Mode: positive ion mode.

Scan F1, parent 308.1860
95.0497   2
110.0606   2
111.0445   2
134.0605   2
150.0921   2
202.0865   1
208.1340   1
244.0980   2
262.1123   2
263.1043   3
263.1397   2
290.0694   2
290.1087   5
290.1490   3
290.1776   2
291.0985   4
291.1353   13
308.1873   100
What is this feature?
Tentative composition C17H26NO4+. Retention time: 0.7 min.

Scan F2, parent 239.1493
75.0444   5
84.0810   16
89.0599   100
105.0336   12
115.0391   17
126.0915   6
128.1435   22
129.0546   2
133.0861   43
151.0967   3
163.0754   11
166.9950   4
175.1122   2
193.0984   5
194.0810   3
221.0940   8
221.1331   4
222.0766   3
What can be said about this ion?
Fragments with one fitting formula: 133.0861 C6H13O3+, 128.1435 C8H18N+, 126.0915 C7H12NO+, 89.0599 C4H9O2+, 84.0810 C5H10N+. Retention time: 0.7 min.

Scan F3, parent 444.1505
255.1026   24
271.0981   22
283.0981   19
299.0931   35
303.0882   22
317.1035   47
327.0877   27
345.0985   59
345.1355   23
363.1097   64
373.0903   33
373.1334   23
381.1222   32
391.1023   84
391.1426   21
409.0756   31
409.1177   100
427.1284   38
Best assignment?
Likely formula C19H22O11 ([M+NH4]+, ion C19H26NO11+). Retention time: 0.7 min.

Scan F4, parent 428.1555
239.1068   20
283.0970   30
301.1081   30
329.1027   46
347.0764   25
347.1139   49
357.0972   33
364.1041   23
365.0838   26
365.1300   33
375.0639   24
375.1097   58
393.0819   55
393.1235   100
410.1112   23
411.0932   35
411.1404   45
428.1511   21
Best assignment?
Ion formula C19H26NO10+; adduct and structure open. Retention time: 0.7 min.

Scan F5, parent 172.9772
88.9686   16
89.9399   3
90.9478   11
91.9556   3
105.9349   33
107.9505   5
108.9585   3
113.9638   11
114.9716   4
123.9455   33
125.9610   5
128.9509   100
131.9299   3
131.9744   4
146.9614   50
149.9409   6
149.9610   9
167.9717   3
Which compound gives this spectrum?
Reads as inorganic or metal-containing ion. (p = 0.80). Retention time: 0.8 min.

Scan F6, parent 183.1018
81.0700   9 [C6H9+]
93.0700   16 [C7H9+ (loss of C3H6O3)]
95.0856   21 [C7H11+ (loss of C3H4O3)]
97.0649   16 [C6H9O+ (loss of C4H6O2)]
99.0442   18 [C5H7O2+ (loss of C5H8O)]
109.1013   12 [C8H13+ (loss of C2H2O3)]
113.9638   100
119.0857   12 [C9H11+ (loss of CH2O2 + H2O)]
123.0805   30 [C8H11O+ (loss of C2H4O2)]
125.0598   31 [C7H9O2+ (loss of C3H6O)]
131.9743   34
137.0962   27 [C9H13O+ (loss of CH2O2)]
141.9586   19
147.0807   11 [C10H11O+ (loss of 2 H2O)]
155.1066   8 [C9H15O2+ (loss of CO)]
159.9693   18
165.0911   33 [C10H13O2+ (loss of H2O)]
183.1007   15 [C10H15O3+ precursor]
Best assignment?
Likely formula C10H14O3 ([M+H]+, ion C10H15O3+). (p = 0.78). Retention time: 0.8 min.

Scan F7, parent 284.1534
84.0810   2 [C5H10N+]
98.0966   7 [C6H12N+]
112.1124   2 [C7H14N+]
116.1071   3 [C6H14NO+]
142.1229   6 [C8H16NO+]
152.0569   3
152.0705   2 [C8H10NO2+]
156.1386   6 [C9H18NO+]
160.1332   5 [C8H18NO2+]
167.1068   3 [C10H15O2+]
174.1490   3 [C9H20NO2+]
208.1003   16 [C8H18NO3S+ (loss of C3H8O2)]
248.1031   4
266.1131   3
266.1421   23 [C11H24NO4S+ (loss of H2O)]
267.0984   3
267.1240   2
284.1524   100 [C11H26NO5S+ precursor]
Best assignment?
Tentative composition C11H26NO5S+. (p = 0.88). Retention time: 0.9 min.

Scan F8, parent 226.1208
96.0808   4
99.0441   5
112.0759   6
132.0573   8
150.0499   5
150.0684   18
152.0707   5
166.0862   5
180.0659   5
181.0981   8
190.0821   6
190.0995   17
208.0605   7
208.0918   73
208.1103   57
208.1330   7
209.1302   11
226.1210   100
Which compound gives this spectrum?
Neutral losses: H2O to 208.1103, 2 H2O to 190.0995. Fragments with one fitting formula: 112.0759 C6H10NO+, 96.0808 C6H10N+. Retention time: 0.9 min.

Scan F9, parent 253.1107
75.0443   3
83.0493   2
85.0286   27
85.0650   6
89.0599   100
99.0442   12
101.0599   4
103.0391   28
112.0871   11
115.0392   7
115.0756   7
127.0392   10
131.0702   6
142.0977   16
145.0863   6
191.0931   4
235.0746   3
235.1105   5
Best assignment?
Fragments with one fitting formula: 145.0863 C7H13O3+, 142.0977 C6H12N3O+, 131.0702 C6H11O3+, 115.0756 C6H11O2+, 112.0871 C5H10N3+, 103.0391 C4H7O3+, 89.0599 C4H9O2+, 85.0650 C5H9O+. Tentative formulas, best first: C10H21O5S+ (score 0.12, explains 76%). Retention time: 0.9 min.

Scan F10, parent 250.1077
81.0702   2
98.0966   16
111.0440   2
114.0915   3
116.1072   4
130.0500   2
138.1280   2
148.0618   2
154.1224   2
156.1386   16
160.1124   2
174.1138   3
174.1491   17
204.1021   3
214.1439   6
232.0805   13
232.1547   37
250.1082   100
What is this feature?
Ion formula C13H16NO4+; adduct and structure open. This scan alone may not settle the call. Retention time: 0.9 min.

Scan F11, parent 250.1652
81.0702   5 [C6H9+]
98.0966   24 [C6H12N+]
101.0599   4 [C5H9O2+]
114.0915   6 [C6H12NO+]
116.1073   7 [C6H14NO+]
125.0599   3
130.0502   6 [C5H8NO3+]
148.0618   4
154.1230   3
156.1384   25 [C9H18NO+ (loss of C2H6O4)]
174.1131   3 [C8H16NO3+ (loss of C3H8O2)]
174.1490   28 [C9H20NO2+ (loss of C2H4O3)]
188.1075   3
204.1026   6
214.1440   12 [C11H20NO3+ (loss of 2 H2O)]
232.0814   30
232.1546   71 [C11H22NO4+ (loss of H2O)]
250.1651   100 [C11H24NO5+ precursor]
What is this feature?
Likely formula C11H23NO5 ([M+H]+, ion C11H24NO5+). (p = 0.87). Retention time: 0.9 min.

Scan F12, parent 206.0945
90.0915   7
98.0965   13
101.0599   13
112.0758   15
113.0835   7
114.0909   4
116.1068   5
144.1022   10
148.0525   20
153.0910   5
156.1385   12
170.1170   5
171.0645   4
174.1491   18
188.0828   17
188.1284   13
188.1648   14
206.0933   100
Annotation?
Neutral losses: HCl to 170.1170. Fragments with one fitting formula: 153.0910 C9H13O2+, 144.1022 C7H14NO2+, 116.1068 C6H14NO+, 112.0758 C6H10NO+, 101.0599 C5H9O2+, 98.0965 C6H12N+, 90.0915 C4H12NO+. Retention time: 0.9 min.

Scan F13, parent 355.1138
110.0602   8 [C6H8NO+]
234.0756   8 [C12H12NO4+]
247.1082   12 [C13H15N2O3+]
248.0913   8 [C13H14NO4+]
275.1029   13 [C14H15N2O4+ (loss of CH4O4)]
291.0980   32 [C14H15N2O5+ (loss of CH2O2 + H2O)]
292.0835   7
293.1149   12
295.0922   13 [C13H15N2O6+ (loss of C2H4O2)]
309.1080   23 [C14H17N2O6+ (loss of CH2O2)]
310.1392   9
319.0919   25 [C15H15N2O6+ (loss of 2 H2O)]
320.0806   8
337.1039   68 [C15H17N2O7+ (loss of H2O)]
337.1419   23
338.0869   25 [C15H16NO8+ (loss of NH3)]
338.1333   17
355.1135   100 [C15H19N2O8+ precursor]
Which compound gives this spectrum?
Likely formula C15H18N2O8 ([M+H]+, ion C15H19N2O8+). (p = 0.86). Retention time: 0.9 min.

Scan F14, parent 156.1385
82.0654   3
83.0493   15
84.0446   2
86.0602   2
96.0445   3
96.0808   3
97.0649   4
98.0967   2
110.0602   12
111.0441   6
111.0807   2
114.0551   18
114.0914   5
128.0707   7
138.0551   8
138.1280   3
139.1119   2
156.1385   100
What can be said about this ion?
Likely formula C9H17NO ([M+H]+, ion C9H18NO+). Retention time: 1.0 min.

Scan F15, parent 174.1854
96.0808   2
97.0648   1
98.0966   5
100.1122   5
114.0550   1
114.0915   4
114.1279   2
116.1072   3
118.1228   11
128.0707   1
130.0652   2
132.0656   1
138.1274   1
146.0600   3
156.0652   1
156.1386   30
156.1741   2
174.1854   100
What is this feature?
Likely formula C10H23NO ([M+H]+, ion C10H24NO+). Retention time: 1.0 min.

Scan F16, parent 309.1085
117.0548   4 [C5H9O3+]
136.0758   4 [C8H10NO+]
139.0731   3
144.0654   3 [C6H10NO3+]
220.0971   3 [C12H14NO3+ (loss of C2H3NO3)]
229.0976   4 [C13H13N2O2+ (loss of CH4O4)]
245.0936   4
247.1076   6 [C13H15N2O3+ (loss of CH2O3)]
249.0871   3 [C12H13N2O4+ (loss of C2H4O2)]
250.0942   4 [C12H14N2O4+•]
263.1026   9 [C13H15N2O4+ (loss of CH2O2)]
263.1394   3
265.1176   5 [C13H17N2O4+ (loss of CO2)]
273.0872   7 [C14H13N2O4+ (loss of 2 H2O)]
291.0981   27 [C14H15N2O5+ (loss of H2O)]
291.1340   12
292.1212   3
309.1090   100 [C14H17N2O6+ precursor]
Best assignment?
Likely formula C14H16N2O6 ([M+H]+, ion C14H17N2O6+). (p = 0.87). Retention time: 1.0 min.
Structure candidates for C14H16N2O6 [M+H]+, most likely first: Indicaxanthin, O=C([O-])C1=CC(=CC=[N+]2CCCC2C(=O)O)CC(C(=O)O)N1 (0.10); none of these (0.90)

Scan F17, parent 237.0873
98.0965   4
99.0997   4
146.0602   100 [C9H8NO+ (loss of C2H5NO3)]
156.1387   2
157.1422   11
174.1491   6
175.1526   23
191.0823   3
193.0974   5 [C10H13N2O2+ (loss of CO2)]
219.0781   6
219.1143   4
219.1789   6
237.0874   27 [C11H13N2O4+ precursor]
Best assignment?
Ion formula C11H13N2O4+; adduct and structure open. This scan alone may not settle the call. (p = 0.97). Retention time: 1.0 min.
Structure candidates for C11H12N2O4 [M+H]+, most likely first: 3-(3-hydroxy-2-oxo-2,3-dihydro-1H-indol-3-yl)-alanine, NC(CC1(O)C(=O)Nc2ccccc21)C(=O)O (0.31); O=C(O)C(Cc1c[nH]c2ccc(O)cc12)NO (0.05); Formylkynurenine, NC(CC(=O)c1ccccc1NC=O)C(=O)O (0.04); none of these (0.60)

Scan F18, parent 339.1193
83.0493   4 [C5H7O+]
124.0758   5 [C7H10NO+]
143.0859   4 [C11H11+]
204.1027   5 [C12H14NO2+]
232.0976   6 [C13H14NO3+]
275.1028   13 [C14H15N2O4+ (loss of CH2O2 + H2O)]
275.1383   11
277.1190   8 [C14H17N2O4+ (loss of CH2O3)]
293.1138   15 [C14H17N2O5+ (loss of CH2O2)]
297.1073   6
303.0975   15 [C15H15N2O5+ (loss of 2 H2O)]
303.1338   18
321.0722   5
321.1087   53 [C15H17N2O6+ (loss of H2O)]
321.1459   16
322.0935   12
322.1426   8
339.1199   100 [C15H19N2O7+ precursor]
Annotation?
Likely formula C15H18N2O7 ([M+H]+, ion C15H19N2O7+). (p = 0.85). Retention time: 1.0 min.

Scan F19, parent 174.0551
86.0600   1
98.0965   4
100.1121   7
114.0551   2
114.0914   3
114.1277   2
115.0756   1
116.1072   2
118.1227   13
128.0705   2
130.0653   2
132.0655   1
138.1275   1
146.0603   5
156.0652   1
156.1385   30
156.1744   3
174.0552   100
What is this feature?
Ion formula C10H8NO2+; adduct and structure open. This scan alone may not settle the call. Retention time: 1.0 min.

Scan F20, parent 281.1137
123.0801   3 [C8H11O+]
151.0862   4 [C8H11N2O+]
157.1419   7
174.1487   4
175.1524   9
217.0973   3 [C12H13N2O2+ (loss of CH2O2 + H2O)]
218.0820   3 [C12H12NO3+ (loss of CH5NO2)]
219.1126   4 [C12H15N2O2+ (loss of CH2O3)]
219.1788   4
221.0918   3 [C11H13N2O3+ (loss of C2H4O2)]
235.1089   7
237.1229   5 [C12H17N2O3+ (loss of CO2)]
245.0922   6 [C13H13N2O3+ (loss of 2 H2O)]
263.1032   22 [C13H15N2O4+ (loss of H2O)]
263.1388   6
263.2052   3
264.0880   3
281.1144   100 [C13H17N2O5+ precursor]
Best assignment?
Tentative composition C13H17N2O5+. (p = 0.80). Retention time: 1.0 min.

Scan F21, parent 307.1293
83.0493   1 [C5H7O+]
99.0441   1 [C5H7O2+]
109.0647   1 [C7H9O+]
110.0602   2 [C6H8NO+]
168.0650   1 [C8H10NO3+]
176.1071   5 [C11H14NO+]
177.1149   3 [C11H15NO+•]
218.0814   1 [C12H12NO3+ (loss of C3H7NO2)]
247.1081   2 [C13H15N2O3+ (loss of C2H4O2)]
261.0872   1 [C13H13N2O4+ (loss of C2H6O)]
261.1223   2
263.1027   1 [C13H15N2O4+ (loss of C2H4O)]
271.1078   2 [C15H15N2O3+ (loss of 2 H2O)]
289.0826   2
289.1184   9 [C15H17N2O4+ (loss of H2O)]
289.1517   3
290.1060   2
307.1301   100 [C15H19N2O5+ precursor]
What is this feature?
Likely formula C15H18N2O5 ([M+H]+, ion C15H19N2O5+). This scan alone may not settle the call. (p = 0.73). Retention time: 1.0 min.

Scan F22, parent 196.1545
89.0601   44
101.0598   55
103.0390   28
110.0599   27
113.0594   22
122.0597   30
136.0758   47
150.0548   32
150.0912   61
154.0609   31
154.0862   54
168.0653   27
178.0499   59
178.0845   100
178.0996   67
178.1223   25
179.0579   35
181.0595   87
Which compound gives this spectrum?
Tentative composition C8H22NO4+. This scan alone may not settle the call. Retention time: 1.0 min.

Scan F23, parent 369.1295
154.0503   10 [C7H8NO3+]
263.1030   9 [C13H15N2O4+]
287.0985   11
291.0977   11 [C14H15N2O5+ (loss of C2H6O3)]
305.1119   21
306.1027   14
307.1269   9
309.1085   13 [C14H17N2O6+ (loss of C2H4O2)]
323.0887   12
323.1253   25
333.0696   9
333.1075   28 [C16H17N2O6+ (loss of 2 H2O)]
334.0920   21 [C16H16NO7+ (loss of H2O + NH3)]
351.0825   20
351.1200   79 [C16H19N2O7+ (loss of H2O)]
351.1589   9
352.1068   36
369.1303   100 [C16H21N2O8+ precursor]
What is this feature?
Ion formula C16H21N2O8+; adduct and structure open. This scan alone may not settle the call. (p = 0.92). Retention time: 1.0 min.

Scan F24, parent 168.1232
89.0598   100 [C4H9O2+ from *CCOCCO]
107.0704   5 [C4H11O3+ from *OCCOCCO]
126.0551   6
133.0860   12 [C6H13O3+ (loss of H2O + NH3)]
151.0966   53 [C6H15O4+ (loss of NH3)]
Identity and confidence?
Likely Triethylene glycol, OCCOCCOCCO (C6H14O4, [M+NH4]+). Class: Organooxygen compounds. (p = 0.81). Retention time: 1.1 min.
Structure candidates for C6H14O4 [M+NH4]+, most likely first: Triethylene glycol, OCCOCCOCCO (0.81); none of these (0.19)

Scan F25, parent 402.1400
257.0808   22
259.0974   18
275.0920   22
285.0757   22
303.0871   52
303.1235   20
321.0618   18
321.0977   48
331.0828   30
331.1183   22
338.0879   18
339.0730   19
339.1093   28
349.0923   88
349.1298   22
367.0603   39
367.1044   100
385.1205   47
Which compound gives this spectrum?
Likely formula C17H20O10 ([M+NH4]+, ion C17H24NO10+). Retention time: 1.1 min.

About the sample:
Source given for the study: environmental samples
Instrument: Q Exactive
Study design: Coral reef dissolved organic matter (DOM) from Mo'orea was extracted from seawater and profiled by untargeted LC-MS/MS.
Method: Q Exactive LC-MS/MS, PPL extract
Setting: coral reef, Mo'orea
Material: seawater DOM (PPL extract)
Dataset: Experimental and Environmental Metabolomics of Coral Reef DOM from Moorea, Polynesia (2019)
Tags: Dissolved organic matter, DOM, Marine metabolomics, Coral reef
